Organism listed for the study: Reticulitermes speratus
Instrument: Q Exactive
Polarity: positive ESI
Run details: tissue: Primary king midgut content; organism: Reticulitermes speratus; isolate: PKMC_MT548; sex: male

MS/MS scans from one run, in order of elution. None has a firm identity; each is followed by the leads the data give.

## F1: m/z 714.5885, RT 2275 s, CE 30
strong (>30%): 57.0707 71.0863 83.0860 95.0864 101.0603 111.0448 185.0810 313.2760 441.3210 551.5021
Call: Ion formula probably C41H80NO8+.
Peaks:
  185.0810 C9H13O4+
  111.0448 C6H7O2+
  101.0603 C5H9O2+
  95.0864 C7H11+
  83.0860 C6H11+
  71.0863 C5H11+
  57.0707 C4H9+

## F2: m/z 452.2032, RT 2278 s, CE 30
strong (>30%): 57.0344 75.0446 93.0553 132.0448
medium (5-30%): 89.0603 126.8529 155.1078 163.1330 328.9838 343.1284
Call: Likely formula C21H26N2O8 ([M+NH4]+, ion C21H30N3O8+). This scan alone may not settle the call. Confidence 0.88.
Peaks:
  163.1330 C8H19O3+
  155.1078 C9H15O2+
  132.0448 C8H6NO+
  93.0553 C3H9O3+
  89.0603 C4H9O2+
  75.0446 C3H7O2+
  57.0344 C3H5O+
Candidates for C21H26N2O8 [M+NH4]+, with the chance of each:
  0.17 O=C(Nc1ccc(Cc2ccc(NC(=O)OCC(O)CO)cc2)cc1)OCC(O)CO (in silico)
  0.05 O=C(Nc1ccc(Cc2ccc(NC(=O)OC(CO)CO)cc2)cc1)OC(CO)CO
  0.78 something else

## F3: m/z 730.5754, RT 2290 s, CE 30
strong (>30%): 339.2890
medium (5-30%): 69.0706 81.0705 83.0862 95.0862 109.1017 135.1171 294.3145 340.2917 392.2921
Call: The ion is C41H81NO7P+.
